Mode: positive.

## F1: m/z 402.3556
strong (>30%): 270.278 [C17H36NO+] 402.356 [precursor]
medium (5-30%): 159.101 [C8H15O3+] 288.288 [C17H38NO2+]
weak (<5%): 103.038 328.231
Interpretation: Tentative composition C23H48NO4+. Eluted at 21.8 min.

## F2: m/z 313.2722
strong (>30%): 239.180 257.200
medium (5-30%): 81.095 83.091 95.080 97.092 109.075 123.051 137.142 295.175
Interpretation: Ion formula C19H37O3+; adduct and structure open. This scan alone may not settle the call. Much of the strong signal is not assigned to this ion. Eluted at 21.9 min.

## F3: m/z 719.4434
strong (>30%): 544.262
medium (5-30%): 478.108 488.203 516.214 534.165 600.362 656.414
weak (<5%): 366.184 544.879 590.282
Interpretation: Ranked ion formulas (unconfirmed): C39H63N2O10+ (score 0.15, explains 61%). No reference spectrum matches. Eluted at 22.0 min.

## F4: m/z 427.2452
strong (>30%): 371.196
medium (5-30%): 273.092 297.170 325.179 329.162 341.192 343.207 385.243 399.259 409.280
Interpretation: Ion formula C26H35O5+; adduct and structure open. This scan alone may not settle the call. Much of the strong signal is not assigned to this ion. Eluted at 22.1 min.

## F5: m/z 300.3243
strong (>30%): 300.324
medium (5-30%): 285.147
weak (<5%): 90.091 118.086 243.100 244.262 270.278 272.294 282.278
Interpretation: Ion formula C19H42NO+; adduct and structure open. Eluted at 22.1 min.

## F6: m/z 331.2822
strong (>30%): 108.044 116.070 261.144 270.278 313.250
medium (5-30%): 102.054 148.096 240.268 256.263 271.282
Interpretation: Tentative composition C19H39O4+. This scan alone may not settle the call. Eluted at 22.2 min.

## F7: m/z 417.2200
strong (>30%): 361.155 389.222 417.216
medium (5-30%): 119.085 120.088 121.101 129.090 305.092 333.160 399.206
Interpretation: By mass alone: 129.090 C7H13O2+, 121.101 C9H13+, 119.085 C9H11+. No confident formula. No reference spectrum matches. Eluted at 22.2 min.

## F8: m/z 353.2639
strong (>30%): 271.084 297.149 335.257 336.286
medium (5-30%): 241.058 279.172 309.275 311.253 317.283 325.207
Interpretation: Ion formula C19H38NaO4+; adduct and structure open. This ion alone may not settle the call. Eluted at 22.2 min.

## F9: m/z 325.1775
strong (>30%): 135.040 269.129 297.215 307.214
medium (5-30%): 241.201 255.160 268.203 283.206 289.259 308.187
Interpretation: Tentative composition C21H25O3+. This scan alone may not settle the call. Much of the strong signal is not assigned to this ion. Eluted at 22.5 min.

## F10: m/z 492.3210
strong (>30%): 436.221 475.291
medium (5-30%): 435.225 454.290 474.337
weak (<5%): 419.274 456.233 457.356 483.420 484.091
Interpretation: Tentative composition C28H47NO4P+. This ion alone may not settle the call. Eluted at 22.6 min.

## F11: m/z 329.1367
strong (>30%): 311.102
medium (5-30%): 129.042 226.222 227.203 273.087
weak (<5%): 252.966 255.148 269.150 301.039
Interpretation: Tentative composition C19H21O5+. This scan alone may not settle the call. Much of the strong signal is not assigned to this ion. Eluted at 22.6 min.

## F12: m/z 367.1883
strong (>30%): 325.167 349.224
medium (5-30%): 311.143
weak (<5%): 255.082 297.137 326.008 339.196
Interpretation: Tentative composition C23H27O4+. This scan alone may not settle the call. Much of the strong signal is not assigned to this ion. Eluted at 22.6 min.

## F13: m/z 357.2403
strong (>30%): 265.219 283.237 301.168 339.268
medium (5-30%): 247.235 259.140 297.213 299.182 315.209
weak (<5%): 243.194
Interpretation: Ion formula C23H33O3+; adduct and structure open. This scan alone may not settle the call. Much of the strong signal is not assigned to this ion. Eluted at 22.8 min.

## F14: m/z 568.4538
strong (>30%): 195.101 [C11H15O3+] 281.160 [C15H23NO4+•] 358.213
medium (5-30%): 149.106 167.119 520.460 550.468
weak (<5%): 151.093 358.829 524.471
Interpretation: Tentative composition C33H62NO6+. This scan alone may not settle the call. Eluted at 23.3 min.

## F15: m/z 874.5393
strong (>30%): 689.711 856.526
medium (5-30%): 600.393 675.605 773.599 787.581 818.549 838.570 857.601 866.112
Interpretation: Tentative composition C45H81NO13P+. This ion alone may not settle the call. Much of the strong signal is not assigned to this ion. Eluted at 23.4 min.

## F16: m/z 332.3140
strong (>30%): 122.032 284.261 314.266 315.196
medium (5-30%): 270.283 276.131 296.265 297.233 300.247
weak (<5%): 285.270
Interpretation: Tentative composition C19H42NO3+. This scan alone may not settle the call. Eluted at 23.4 min.

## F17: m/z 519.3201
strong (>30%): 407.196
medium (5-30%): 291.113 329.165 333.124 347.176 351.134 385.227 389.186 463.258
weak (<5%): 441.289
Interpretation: Precursor loses C4H8 to 463.258. Ranked ion formulas (unconfirmed): C30H48O5P+ (score 0.35, explains 92%). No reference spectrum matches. Eluted at 23.5 min.

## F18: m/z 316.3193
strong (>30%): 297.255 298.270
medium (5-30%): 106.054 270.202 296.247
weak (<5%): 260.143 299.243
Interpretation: Tentative composition C19H42NO2+. This scan alone may not settle the call. Eluted at 23.6 min.

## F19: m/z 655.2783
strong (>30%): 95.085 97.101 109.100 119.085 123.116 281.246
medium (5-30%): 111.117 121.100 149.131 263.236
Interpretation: Ranked ion formulas (unconfirmed): C28H47O17+ (score 0.65, explains 92%). Top candidate: [M+H]+ of C28H46O17. Under C28H47O17+: fragments: 281.246 C18H33O2+, 263.236 C18H31O+, 149.131 C11H17+, 123.116 C9H15+, 121.100 C9H13+, 119.085 C9H11+, 111.117 C8H15+, 109.100 C8H13+, 97.101 C7H13+, 95.085 C7H11+. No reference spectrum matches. Eluted at 23.7 min.

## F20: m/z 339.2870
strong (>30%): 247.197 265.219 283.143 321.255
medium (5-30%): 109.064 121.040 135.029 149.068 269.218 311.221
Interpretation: Tentative composition C21H39O3+. This scan alone may not settle the call. Much of the strong signal is not assigned to this ion. Eluted at 23.8 min.

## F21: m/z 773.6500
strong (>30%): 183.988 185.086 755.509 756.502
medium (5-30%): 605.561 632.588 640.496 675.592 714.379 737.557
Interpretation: Ion formula C44H90N2O6P+; adduct and structure open. This scan alone may not settle the call. Eluted at 23.9 min.

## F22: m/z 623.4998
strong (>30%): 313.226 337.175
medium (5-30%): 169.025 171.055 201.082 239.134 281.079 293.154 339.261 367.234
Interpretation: Ion formula C41H67O4+; adduct and structure open. This scan alone may not settle the call. Much of the strong signal is not assigned to this ion. Eluted at 24.0 min.

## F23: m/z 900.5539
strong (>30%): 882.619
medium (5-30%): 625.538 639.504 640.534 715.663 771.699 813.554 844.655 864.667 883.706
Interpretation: Tentative composition C47H83NO13P+. This ion alone may not settle the call. Eluted at 24.0 min.

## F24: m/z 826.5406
strong (>30%): 184.072 [C5H15NO4P+] 341.302 [C21H41O3+] 627.531
medium (5-30%): 95.085 [C7H11+] 102.055 119.085 [C9H11+] 133.100 [C10H13+] 203.178 [C15H23+] 222.012 641.512
Interpretation: Tentative composition C41H81NO13P+. This ion alone may not settle the call. Eluted at 24.2 min.

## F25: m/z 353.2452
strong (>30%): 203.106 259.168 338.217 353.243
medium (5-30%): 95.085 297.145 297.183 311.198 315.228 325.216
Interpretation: Precursor loses C3H6 to 311.198, C4H8 to 297.183. By mass alone: 95.085 C7H11+. No confident formula. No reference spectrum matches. Eluted at 24.3 min.

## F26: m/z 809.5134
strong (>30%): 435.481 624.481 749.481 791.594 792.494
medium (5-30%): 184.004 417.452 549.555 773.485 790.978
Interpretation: Tentative composition C41H78O13P+. This scan alone may not settle the call. Much of the strong signal is not assigned to this ion. Eluted at 24.3 min.

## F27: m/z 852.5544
strong (>30%): 286.939 653.559 [C40H78O4P+] 667.535 834.514
medium (5-30%): 579.582 [C42H75+] 711.629 723.456 [C40H68O9P+] 765.509 817.541 [C43H80NO11P+•] 835.602
Interpretation: Tentative composition C43H83NO13P+. This scan alone may not settle the call. Eluted at 24.3 min.

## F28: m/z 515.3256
strong (>30%): 403.201 [C23H32O4P+] 441.253 [C27H38O3P+ loss of C4H10O] 459.263 [C27H40O4P+ loss of C4H8]
medium (5-30%): 270.277 347.139 [C19H24O4P+] 385.190 [C23H30O3P+] 515.324 [precursor]
weak (<5%): 291.077 497.314
Interpretation: Tentative composition C31H48O4P+. Eluted at 24.4 min.

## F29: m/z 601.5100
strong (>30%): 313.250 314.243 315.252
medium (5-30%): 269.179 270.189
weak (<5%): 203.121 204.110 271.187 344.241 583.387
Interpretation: Ranked ion formulas (unconfirmed): C34H69N2O6+ (score 0.22, explains 65%). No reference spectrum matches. Eluted at 24.5 min.

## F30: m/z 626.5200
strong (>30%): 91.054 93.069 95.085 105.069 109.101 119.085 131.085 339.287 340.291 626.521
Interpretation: By mass alone: 131.085 C10H11+, 119.085 C9H11+, 109.101 C8H13+, 105.069 C8H9+, 95.085 C7H11+, 93.069 C7H9+, 91.054 C7H7+. Often a marker: 91.054 (benzyl or tropylium); isomers are possible. No confident formula. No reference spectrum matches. Eluted at 24.5 min.

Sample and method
Organism: Homo sapiens
Mass spectrometer: LTQ Orbitrap Velos
Preparation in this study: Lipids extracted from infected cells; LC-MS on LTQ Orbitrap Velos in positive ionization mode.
Run details: time: 12 h post-infection; strain: 2B4; method: lipidomics, positive ionization, LTQ Orbitrap Velos; dose: MOI 5; material: cells; treatment: icSARS-CoV infection
Project: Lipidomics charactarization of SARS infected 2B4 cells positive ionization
